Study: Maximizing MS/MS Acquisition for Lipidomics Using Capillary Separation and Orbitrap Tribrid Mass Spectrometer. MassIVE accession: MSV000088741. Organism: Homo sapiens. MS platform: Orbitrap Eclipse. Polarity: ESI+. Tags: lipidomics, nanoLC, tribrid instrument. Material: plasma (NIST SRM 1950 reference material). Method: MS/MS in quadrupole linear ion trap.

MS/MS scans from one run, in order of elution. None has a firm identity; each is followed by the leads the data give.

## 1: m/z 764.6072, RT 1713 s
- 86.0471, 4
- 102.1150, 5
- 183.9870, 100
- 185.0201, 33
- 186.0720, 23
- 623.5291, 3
Tentative composition C42H85NO8P+. What was isolated is the M+2 isotope of that ion.

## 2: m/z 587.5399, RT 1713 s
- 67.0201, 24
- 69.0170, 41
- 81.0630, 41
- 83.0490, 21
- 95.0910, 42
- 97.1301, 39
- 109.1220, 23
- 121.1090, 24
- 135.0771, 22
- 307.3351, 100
Tentative composition C39H71O3+. Some main peaks are unassigned, so the spectrum may be mixed.

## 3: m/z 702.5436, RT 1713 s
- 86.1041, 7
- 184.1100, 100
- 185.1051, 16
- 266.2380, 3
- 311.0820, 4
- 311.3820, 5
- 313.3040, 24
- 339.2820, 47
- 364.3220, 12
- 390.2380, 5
Tentative composition C39H77NO7P+. Class: Glycerophospholipids. Estimated probability 0.78.
Fragment ions: 390.2380 = C19H37NO5P+; 184.1100 = C6H19NO3P+

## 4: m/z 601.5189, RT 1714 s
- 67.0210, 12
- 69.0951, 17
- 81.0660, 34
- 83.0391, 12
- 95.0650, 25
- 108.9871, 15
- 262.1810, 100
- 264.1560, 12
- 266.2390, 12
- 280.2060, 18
Tentative composition C39H69O4+. Some main peaks are unassigned, so the spectrum may be mixed.

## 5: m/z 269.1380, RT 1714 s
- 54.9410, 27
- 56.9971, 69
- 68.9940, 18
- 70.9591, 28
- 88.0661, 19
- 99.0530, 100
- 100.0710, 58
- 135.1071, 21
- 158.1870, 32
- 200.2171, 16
No annotation.

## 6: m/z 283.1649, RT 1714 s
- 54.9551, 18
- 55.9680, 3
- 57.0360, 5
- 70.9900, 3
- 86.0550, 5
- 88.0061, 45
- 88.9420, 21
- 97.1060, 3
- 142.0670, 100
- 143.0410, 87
Tentative composition C14H23N2O4+. A better scan would help confirm this. Some main peaks are unassigned, so the spectrum may be mixed.

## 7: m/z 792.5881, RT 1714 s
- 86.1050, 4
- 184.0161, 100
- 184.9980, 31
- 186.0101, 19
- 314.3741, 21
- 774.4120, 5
Tentative composition C46H83NO7P+. A better scan would help confirm this. Estimated probability 0.80.
Fragment ions: 184.0161 = C7H7NO3P+

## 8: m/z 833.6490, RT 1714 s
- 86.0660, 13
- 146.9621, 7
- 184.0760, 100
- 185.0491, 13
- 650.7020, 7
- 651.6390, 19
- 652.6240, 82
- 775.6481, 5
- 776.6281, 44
Tentative composition C47H91N2NaO6P+. A better scan would help confirm this. Estimated probability 0.88.
Fragment ions: 775.6481 = C47H88N2O4P+ (loss of H3NaO2); 184.0760 = C12H10NO+

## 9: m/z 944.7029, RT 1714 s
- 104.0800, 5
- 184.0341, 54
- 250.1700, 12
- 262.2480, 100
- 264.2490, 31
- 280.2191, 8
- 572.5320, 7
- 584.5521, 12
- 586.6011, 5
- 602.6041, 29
Tentative composition C52H98NO13+. Some main peaks are unassigned, so the spectrum may be mixed.

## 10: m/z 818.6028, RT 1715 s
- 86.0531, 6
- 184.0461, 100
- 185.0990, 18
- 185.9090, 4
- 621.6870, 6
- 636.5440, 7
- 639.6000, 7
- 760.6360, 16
Tentative composition C48H85NO7P+. A better scan would help confirm this.

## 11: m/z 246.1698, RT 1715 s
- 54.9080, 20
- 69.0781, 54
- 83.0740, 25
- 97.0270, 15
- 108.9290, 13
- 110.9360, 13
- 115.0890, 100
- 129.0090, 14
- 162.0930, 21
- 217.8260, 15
Tentative composition C12H24NO4+. Some main peaks are unassigned, so the spectrum may be mixed.

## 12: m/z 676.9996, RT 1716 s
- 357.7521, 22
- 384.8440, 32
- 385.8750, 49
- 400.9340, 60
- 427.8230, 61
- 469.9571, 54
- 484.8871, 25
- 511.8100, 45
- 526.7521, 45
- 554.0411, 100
Reads as inorganic or metal-containing ion. Estimated probability 0.65.

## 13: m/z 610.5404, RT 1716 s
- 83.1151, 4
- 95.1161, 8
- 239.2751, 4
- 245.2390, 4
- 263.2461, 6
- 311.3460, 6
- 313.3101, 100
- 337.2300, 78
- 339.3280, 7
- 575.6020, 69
Tentative composition C37H72NO5+. Some main peaks are unassigned, so the spectrum may be mixed.

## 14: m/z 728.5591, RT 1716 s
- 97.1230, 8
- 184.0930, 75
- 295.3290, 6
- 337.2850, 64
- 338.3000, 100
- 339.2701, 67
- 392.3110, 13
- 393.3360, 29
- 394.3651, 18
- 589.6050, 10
Composition C41H79NO7P+; not identified further. A better scan would help confirm this.

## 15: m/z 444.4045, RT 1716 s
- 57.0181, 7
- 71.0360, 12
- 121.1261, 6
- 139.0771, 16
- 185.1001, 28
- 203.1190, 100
Composition C26H54NO4+; not identified further. A better scan would help confirm this. Some main peaks are unassigned, so the spectrum may be mixed.

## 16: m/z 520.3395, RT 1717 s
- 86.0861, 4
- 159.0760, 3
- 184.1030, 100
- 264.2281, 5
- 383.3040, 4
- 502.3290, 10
Composition C26H51NO7P+; not identified further. A better scan would help confirm this. Some main peaks are unassigned, so the spectrum may be mixed.

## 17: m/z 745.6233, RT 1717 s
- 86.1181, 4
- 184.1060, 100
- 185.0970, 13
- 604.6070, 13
Tentative composition C42H86N2O6P+. A better scan would help confirm this. Some main peaks are unassigned, so the spectrum may be mixed.

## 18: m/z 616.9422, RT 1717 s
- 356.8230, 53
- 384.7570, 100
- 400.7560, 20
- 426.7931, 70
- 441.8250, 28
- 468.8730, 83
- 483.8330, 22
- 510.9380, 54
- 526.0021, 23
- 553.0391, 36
Reads as inorganic or metal-containing ion. Estimated probability 0.65.

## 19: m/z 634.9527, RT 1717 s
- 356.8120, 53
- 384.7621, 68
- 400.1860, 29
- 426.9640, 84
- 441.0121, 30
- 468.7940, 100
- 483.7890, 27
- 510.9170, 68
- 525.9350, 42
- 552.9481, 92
Reads as inorganic or metal-containing ion. Estimated probability 0.65.

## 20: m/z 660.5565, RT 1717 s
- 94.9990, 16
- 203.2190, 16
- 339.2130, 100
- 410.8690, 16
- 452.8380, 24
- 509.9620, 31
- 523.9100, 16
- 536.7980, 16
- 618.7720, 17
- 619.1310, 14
Tentative composition C41H74NO5+. A better scan would help confirm this. Some main peaks are unassigned, so the spectrum may be mixed.

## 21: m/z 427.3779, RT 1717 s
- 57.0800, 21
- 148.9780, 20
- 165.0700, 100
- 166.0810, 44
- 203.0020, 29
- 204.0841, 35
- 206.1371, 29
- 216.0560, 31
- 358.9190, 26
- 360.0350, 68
Tentative composition C26H51O4+. Some main peaks are unassigned, so the spectrum may be mixed.

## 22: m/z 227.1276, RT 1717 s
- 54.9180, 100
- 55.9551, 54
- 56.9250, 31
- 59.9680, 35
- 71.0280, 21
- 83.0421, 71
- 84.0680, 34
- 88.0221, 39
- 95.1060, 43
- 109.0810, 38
Composition C12H19O4+; not identified further. A better scan would help confirm this. Some main peaks are unassigned, so the spectrum may be mixed.

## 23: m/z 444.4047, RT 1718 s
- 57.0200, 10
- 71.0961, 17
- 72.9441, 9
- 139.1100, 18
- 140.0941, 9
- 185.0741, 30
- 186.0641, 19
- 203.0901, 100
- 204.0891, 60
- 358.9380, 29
Tentative composition C26H54NO4+. Some main peaks are unassigned, so the spectrum may be mixed.

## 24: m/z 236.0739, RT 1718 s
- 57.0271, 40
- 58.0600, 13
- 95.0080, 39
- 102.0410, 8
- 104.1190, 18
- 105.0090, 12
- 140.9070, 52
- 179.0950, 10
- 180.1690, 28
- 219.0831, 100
Tentative composition C12H14NO2S+. A better scan would help confirm this. Some main peaks are unassigned, so the spectrum may be mixed.

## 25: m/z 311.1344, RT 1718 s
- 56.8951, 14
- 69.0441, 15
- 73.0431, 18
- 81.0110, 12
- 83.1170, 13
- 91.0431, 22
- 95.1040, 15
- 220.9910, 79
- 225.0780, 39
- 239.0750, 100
Reads as siloxane background ion. A better scan would help confirm this. Estimated probability 0.93.

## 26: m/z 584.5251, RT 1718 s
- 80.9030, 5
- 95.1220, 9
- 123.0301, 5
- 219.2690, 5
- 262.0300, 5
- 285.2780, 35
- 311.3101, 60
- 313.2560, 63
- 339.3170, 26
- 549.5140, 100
Tentative composition C35H70NO5+.

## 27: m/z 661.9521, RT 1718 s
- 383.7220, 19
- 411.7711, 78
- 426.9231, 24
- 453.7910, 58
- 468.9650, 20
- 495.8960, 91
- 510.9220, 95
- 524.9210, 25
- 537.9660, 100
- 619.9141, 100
Reads as inorganic or metal-containing ion. Estimated probability 0.65.

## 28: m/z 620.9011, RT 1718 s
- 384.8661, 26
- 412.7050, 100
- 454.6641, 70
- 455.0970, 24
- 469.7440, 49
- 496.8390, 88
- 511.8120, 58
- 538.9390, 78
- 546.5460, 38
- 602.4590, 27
Reads as inorganic or metal-containing ion. Estimated probability 0.65.

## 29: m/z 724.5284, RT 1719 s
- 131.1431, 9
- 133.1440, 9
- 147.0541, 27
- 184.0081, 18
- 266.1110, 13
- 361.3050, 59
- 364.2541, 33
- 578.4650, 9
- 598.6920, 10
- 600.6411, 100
Tentative composition C41H75NO7P+. A better scan would help confirm this.

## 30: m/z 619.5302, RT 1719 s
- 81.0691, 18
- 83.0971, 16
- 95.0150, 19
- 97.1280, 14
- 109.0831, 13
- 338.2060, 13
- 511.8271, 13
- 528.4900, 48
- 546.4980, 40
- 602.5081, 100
Tentative composition C39H71O5+. This ion alone may not settle the call.

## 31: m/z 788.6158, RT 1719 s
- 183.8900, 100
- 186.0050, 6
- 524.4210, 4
Tentative composition C44H87NO8P+. Some main peaks are unassigned, so the spectrum may be mixed.

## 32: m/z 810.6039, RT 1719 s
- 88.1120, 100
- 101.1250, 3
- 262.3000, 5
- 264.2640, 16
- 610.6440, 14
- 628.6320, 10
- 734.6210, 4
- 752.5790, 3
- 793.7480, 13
Tentative composition C46H85NO8P+. A better scan would help confirm this. Estimated probability 0.64.
Fragment ions: 88.1120 = C5H14N+

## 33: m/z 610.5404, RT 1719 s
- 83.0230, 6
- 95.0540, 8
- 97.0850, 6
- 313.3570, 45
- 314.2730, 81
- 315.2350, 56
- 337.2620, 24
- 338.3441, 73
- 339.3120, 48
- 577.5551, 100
Tentative composition C37H72NO5+. A better scan would help confirm this. Some main peaks are unassigned, so the spectrum may be mixed.

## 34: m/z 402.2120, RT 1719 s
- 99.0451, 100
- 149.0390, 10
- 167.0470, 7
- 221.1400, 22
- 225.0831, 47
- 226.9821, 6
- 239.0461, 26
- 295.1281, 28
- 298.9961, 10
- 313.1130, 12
Reads as siloxane background ion. A better scan would help confirm this. Estimated probability 0.93.
